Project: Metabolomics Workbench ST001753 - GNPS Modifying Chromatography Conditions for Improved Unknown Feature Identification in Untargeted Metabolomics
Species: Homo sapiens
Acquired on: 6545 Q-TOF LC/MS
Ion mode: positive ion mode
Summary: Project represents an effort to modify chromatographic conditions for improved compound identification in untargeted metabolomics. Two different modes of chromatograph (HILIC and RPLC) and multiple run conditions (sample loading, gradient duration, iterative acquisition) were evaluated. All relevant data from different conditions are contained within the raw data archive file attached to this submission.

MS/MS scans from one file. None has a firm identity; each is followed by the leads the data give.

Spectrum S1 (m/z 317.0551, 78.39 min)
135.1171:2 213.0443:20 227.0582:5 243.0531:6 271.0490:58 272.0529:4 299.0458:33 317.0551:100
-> Losses from the precursor: H2O to 299.0458, CH2O2 to 271.0490. Tentative formulas, best first: C10H13N4O6S+ (73% of fragment height). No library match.

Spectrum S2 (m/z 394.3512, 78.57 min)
45.0336:65[C2H5O+] 45.0541:5 57.0690:25[C4H9+] 89.0596:100 119.0861:9[C9H11+] 133.0857:31 177.1095:11 195.1239:100 297.0252:7 323.2355:19 357.9989:4 367.1467:6
-> Best ion formula, uncertain: C21H48NO5+. The call may need more than this one scan. Estimated probability 0.63.

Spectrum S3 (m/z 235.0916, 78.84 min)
44.0208:30 56.0499:100[C3H6N+] 57.0696:26[C4H9+] 68.0497:32[C4H6N+] 69.0717:25 71.0306:16 74.0595:42[C3H8NO+] 89.0584:36 101.9657:17 102.0553:72[C4H8NO2+] 132.0645:85[C5H10NO3+] 160.0586:66 235.0916:19[C8H15N2O6+ precursor]
-> Tentatively Ethylenediaminetriacetic acid, O=C(O)CNCCN(CC(=O)O)CC(=O)O (C8H14N2O6, [M+H]+). Likely class: Carboxylic acids and derivatives. Estimated probability 0.56.
Structure candidates for C8H14N2O6 [M+H]+, most likely first: Ethylenediaminetriacetic acid, O=C(O)CNCCN(CC(=O)O)CC(=O)O 56%; other 44%

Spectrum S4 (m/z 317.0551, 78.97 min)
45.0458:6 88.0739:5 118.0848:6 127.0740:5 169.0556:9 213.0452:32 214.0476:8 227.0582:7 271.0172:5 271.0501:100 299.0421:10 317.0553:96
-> Losses from the precursor: CH2O2 to 271.0501. Tentative formulas, best first: C10H13N4O6S+ (73% of fragment height). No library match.

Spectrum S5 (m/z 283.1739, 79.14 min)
45.0344:100[C2H5O+] 59.0625:12 71.0865:7 82.0499:8 89.0600:24[C4H9O2+] 118.0299:5 119.0858:5[C9H11+] 133.0853:6[C6H13O3+] 177.0900:6 237.1756:6
-> Tentatively Hexaethylene glycol, OCCOCCOCCOCCOCCOCCO (C12H26O7, [M+H]+). The call may need more than this one scan. Estimated probability 0.63.
Structure candidates for C12H26O7 [M+H]+, most likely first: Hexaethylene glycol, OCCOCCOCCOCCOCCOCCO 63%; other 37%

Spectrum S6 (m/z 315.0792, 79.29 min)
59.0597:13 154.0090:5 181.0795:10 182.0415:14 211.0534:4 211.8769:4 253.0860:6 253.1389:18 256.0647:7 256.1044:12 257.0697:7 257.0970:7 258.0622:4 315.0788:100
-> Best ion formula, uncertain: C10H16N2NaO8+.

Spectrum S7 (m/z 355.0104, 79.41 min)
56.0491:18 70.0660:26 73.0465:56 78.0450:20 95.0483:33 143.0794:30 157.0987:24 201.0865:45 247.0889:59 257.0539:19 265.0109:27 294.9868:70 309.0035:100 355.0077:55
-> Fragments with one fitting formula: 70.0660 C4H8N+, 56.0491 C3H6N+. Possible markers: 70.0660 (proline immonium). No confident formula. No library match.

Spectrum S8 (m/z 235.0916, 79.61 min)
56.0504:92[C3H6N+] 56.0743:4 69.0692:18[C5H9+] 74.0613:23 74.0707:11 86.0594:16[C4H8NO+] 102.0543:100[C4H8NO2+] 102.0932:6 114.0526:14 132.0651:69[C5H10NO3+] 137.0571:9 218.1553:6
-> Likely Ethylenediaminetriacetic acid, O=C(O)CNCCN(CC(=O)O)CC(=O)O (C8H14N2O6, [M+H]+). Likely class: Carboxylic acids and derivatives. Estimated probability 0.70.
Structure candidates for C8H14N2O6 [M+H]+, most likely first: Ethylenediaminetriacetic acid, O=C(O)CNCCN(CC(=O)O)CC(=O)O 70%; other 30%

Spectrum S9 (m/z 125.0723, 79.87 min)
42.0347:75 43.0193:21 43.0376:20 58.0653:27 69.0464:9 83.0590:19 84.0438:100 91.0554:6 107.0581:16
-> Fragments with one fitting formula: 84.0438 C4H6NO+, 58.0653 C3H8N+, 42.0347 C2H4N+. Possible markers: 84.0438 (glutamate or glutamine fragment). No confident formula. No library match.

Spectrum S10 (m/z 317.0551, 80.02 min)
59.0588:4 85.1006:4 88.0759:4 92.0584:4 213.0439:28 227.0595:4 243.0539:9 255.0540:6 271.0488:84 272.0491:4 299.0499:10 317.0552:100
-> Losses from the precursor: CH2O2 to 271.0488, C2H2O3 to 243.0539. Fragments with one fitting formula: 88.0759 C4H10NO+. Tentative formulas, best first: C10H13N4O6S+ (76% of fragment height). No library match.

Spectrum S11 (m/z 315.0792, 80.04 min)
45.0445:14 57.0712:4 59.0603:6[C2H7N2+] 124.0387:9[C6H6NO2+] 154.0480:21[C5H9NNaO3+] 165.8717:10 182.0368:3 187.1826:5 212.1592:11 223.1412:2 257.0721:10 258.0704:7 298.1932:7 315.0786:100[C10H16N2NaO8+ precursor]
-> [M+Na]+ of C10H16N2O8; a weak lead is EDTA, O=C(O)CN(CCN(CC(=O)O)CC(=O)O)CC(=O)O or something close to it. Likely class: Carboxylic acids and derivatives. Estimated probability 0.60.
Structure candidates for C10H16N2O8 [M+Na]+, most likely first: EDTA, O=C(O)CN(CCN(CC(=O)O)CC(=O)O)CC(=O)O 47%; other 53%

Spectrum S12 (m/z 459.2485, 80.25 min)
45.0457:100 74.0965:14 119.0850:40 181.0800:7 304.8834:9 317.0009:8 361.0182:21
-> Fragments with one fitting formula: 119.0850 C9H11+, 74.0965 C4H12N+. No confident formula. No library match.

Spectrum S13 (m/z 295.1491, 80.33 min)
59.0486:33[C3H7O+] 69.0340:36[C4H5O+] 70.0652:39[C4H8N+] 73.0385:19[C2H5N2O+] 97.0276:15[C5H5O2+] 116.0703:100[C5H10NO2+] 128.0687:36 144.0667:26 146.0813:21[C6H12NO3+] 156.0952:26 211.1056:38 241.1121:22 242.0978:17 259.1276:20[C11H19N2O5+]
-> Best ion formula, uncertain: C11H23N2O7+. Estimated probability 0.83.

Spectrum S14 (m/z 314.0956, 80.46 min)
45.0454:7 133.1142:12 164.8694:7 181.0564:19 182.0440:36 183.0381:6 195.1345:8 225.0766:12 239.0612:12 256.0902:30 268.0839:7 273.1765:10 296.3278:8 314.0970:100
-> C10H17N3NaO7+; most likely C10H17N3O7 as [M+Na]+. No structure assigned.

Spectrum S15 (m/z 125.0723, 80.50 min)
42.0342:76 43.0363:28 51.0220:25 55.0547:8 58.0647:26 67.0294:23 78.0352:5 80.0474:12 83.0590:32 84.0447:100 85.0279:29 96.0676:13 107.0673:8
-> Fragments with one fitting formula: 84.0447 C4H6NO+, 67.0294 C3H3N2+, 58.0647 C3H8N+, 55.0547 C4H7+, 42.0342 C2H4N+. Possible markers: 84.0447 (glutamate or glutamine fragment). No confident formula. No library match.

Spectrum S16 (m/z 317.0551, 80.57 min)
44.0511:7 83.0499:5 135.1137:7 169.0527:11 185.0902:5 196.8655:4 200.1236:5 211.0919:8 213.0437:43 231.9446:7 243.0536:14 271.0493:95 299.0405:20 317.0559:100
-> Losses from the precursor: CH2O2 to 271.0493. Fragments with one fitting formula: 83.0499 C5H7O+. Tentative formulas, best first: C10H13N4O6S+ (56% of fragment height). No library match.

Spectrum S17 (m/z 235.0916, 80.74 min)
56.0493:48[C3H6N+] 60.0443:12[C2H6NO+] 74.0593:7[C3H8NO+] 86.0598:22[C4H8NO+] 102.0544:100[C4H8NO2+] 114.0516:21 132.0639:25 160.0583:7 189.0885:8 217.0710:7
-> Tentatively Ethylenediaminetriacetic acid, O=C(O)CNCCN(CC(=O)O)CC(=O)O (C8H14N2O6, [M+H]+). Estimated probability 0.69.
Structure candidates for C8H14N2O6 [M+H]+, most likely first: Ethylenediaminetriacetic acid, O=C(O)CNCCN(CC(=O)O)CC(=O)O 69%; other 31%

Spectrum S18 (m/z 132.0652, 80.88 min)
42.0344:17[C2H4N+] 45.0344:39[C2H5O+] 56.0500:74[C3H6N+] 58.0641:5[C3H8N+] 60.0442:6[C2H6NO+] 62.9289:100 74.0604:17[C3H8NO+]
-> C5H10NO3+; most likely C5H9NO3 as [M+H]+. No structure assigned. Estimated probability 0.93.
Structure candidates for C5H9NO3 [M+H]+, most likely first: 3-(2-hydroxyethyl)-1,3-oxazolidin-5-one, O=C1CN(CCO)CO1 17%; 3-(2-hydroxyethyl)-1,3-oxazolidin-4-one, O=C1COCN1CCO 5%; other 78%

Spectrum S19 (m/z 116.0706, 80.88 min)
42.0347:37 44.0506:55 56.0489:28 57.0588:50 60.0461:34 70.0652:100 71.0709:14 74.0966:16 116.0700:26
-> Best ion formula, uncertain: C5H10NO2+. The call may need more than this one scan.

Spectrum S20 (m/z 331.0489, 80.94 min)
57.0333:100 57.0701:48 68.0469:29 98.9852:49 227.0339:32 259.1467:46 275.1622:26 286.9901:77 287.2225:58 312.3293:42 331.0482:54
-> Fragments with one fitting formula: 57.0701 C4H9+, 57.0333 C3H5O+. No confident formula. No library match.

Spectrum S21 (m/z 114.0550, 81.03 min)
44.0500:6[C2H6N+] 55.0412:5 56.0497:100[C3H6N+] 59.0129:11[C2H3O2+] 68.0496:6[C4H6N+] 86.0603:11[C4H8NO+] 110.0788:5
-> C5H8NO2+; most likely C5H7NO2 as [M+H]+. No structure assigned. Estimated probability 0.85.
Structure candidates for C5H7NO2 [M+H]+, most likely first: N-Methylsuccinimide, CN1C(=O)CCC1=O 34%; 2-ethylidene-1,3-oxazolidin-4-one, CC=C1NC(=O)CO1 3%; other 63%

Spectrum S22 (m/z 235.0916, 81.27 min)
56.0497:73[C3H6N+] 60.0453:13[C2H6NO+] 74.0605:5[C3H8NO+] 79.0535:5[C6H7+] 88.0403:5 102.0554:100[C4H8NO2+] 114.0550:7[C5H8NO2+] 132.0650:22[C5H10NO3+] 160.0599:9[C6H10NO4+] 189.0850:5 190.0888:4
-> Tentatively Ethylenediaminetriacetic acid, O=C(O)CNCCN(CC(=O)O)CC(=O)O (C8H14N2O6, [M+H]+). Estimated probability 0.69.
Structure candidates for C8H14N2O6 [M+H]+, most likely first: Ethylenediaminetriacetic acid, O=C(O)CNCCN(CC(=O)O)CC(=O)O 69%; other 31%

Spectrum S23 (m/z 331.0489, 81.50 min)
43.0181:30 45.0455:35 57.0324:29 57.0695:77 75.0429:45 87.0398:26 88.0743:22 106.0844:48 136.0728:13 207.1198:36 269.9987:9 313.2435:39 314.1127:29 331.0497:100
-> Fragments with one fitting formula: 57.0695 C4H9+, 57.0324 C3H5O+, 43.0181 C2H3O+. Tentative formulas, best first: C14H11N4O4S+ (57% of fragment height). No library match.

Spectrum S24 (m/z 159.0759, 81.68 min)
45.0343:13[C2H5O+] 56.0494:61[C3H6N+] 60.0445:16[C2H6NO+] 62.9896:8 70.0652:7[C4H8N+] 74.0613:30 84.0667:17 86.0614:38 88.0401:21[C3H6NO2+] 104.0494:7 114.0534:14 116.0720:9 129.0655:100[C5H9N2O2+] 159.0756:14[C6H11N2O3+ precursor]
-> C6H11N2O3+; most likely C6H10N2O3 as [M+H]+. No structure assigned. Estimated probability 0.84.

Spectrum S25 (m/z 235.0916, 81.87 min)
56.0499:72[C3H6N+] 60.0447:4[C2H6NO+] 74.0603:12[C3H8NO+] 86.0601:13[C4H8NO+] 88.0392:6[C3H6NO2+] 102.0549:100[C4H8NO2+] 114.0563:6 132.0649:45[C5H10NO3+] 160.0602:15[C6H10NO4+] 189.0863:7[C7H13N2O4+]
-> Likely Ethylenediaminetriacetic acid, O=C(O)CNCCN(CC(=O)O)CC(=O)O (C8H14N2O6, [M+H]+). Likely class: Carboxylic acids and derivatives. Estimated probability 0.70.
Structure candidates for C8H14N2O6 [M+H]+, most likely first: Ethylenediaminetriacetic acid, O=C(O)CNCCN(CC(=O)O)CC(=O)O 70%; other 30%

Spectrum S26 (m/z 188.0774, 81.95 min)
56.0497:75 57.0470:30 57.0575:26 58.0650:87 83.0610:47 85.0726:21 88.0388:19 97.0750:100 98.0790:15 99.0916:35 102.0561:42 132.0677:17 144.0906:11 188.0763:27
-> Fragments with one fitting formula: 58.0650 C3H8N+. No confident formula. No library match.

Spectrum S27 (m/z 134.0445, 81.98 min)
42.0342:100[C2H4N+] 56.0503:13[C3H6N+] 60.0443:26[C2H6NO+] 76.0683:7 86.0943:7
-> Likely Iminodiacetic acid, O=C(O)CNCC(=O)O (C4H7NO4, [M+H]+). Likely class: Carboxylic acids and derivatives. Estimated probability 0.74.
Structure candidates for C4H7NO4 [M+H]+, most likely first: Iminodiacetic acid, O=C(O)CNCC(=O)O 74%; other 26%

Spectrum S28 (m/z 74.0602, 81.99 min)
41.0260:24 43.0181:7[C2H3O+] 43.0427:8 45.0341:75[C2H5O+] 54.0346:9 56.0499:100[C3H6N+]
-> C3H8NO+; most likely C3H7NO as [M+H]+. No structure assigned. Estimated probability 0.98.

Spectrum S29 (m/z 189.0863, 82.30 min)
44.0501:5[C2H6N+] 56.0499:94[C3H6N+] 58.0650:10[C3H8N+] 74.0605:12[C3H8NO+] 102.0551:100[C4H8NO2+] 114.0535:7
-> Tentatively 2-[3-(carboxymethyl)imidazolidin-1-yl]acetic acid, O=C(O)CN1CCN(CC(=O)O)C1 (C7H12N2O4, [M+H]+). Likely class: Carboxylic acids and derivatives. Estimated probability 0.60.
Structure candidates for C7H12N2O4 [M+H]+, most likely first: 2-[3-(carboxymethyl)imidazolidin-1-yl]acetic acid, O=C(O)CN1CCN(CC(=O)O)C1 60%; other 40%
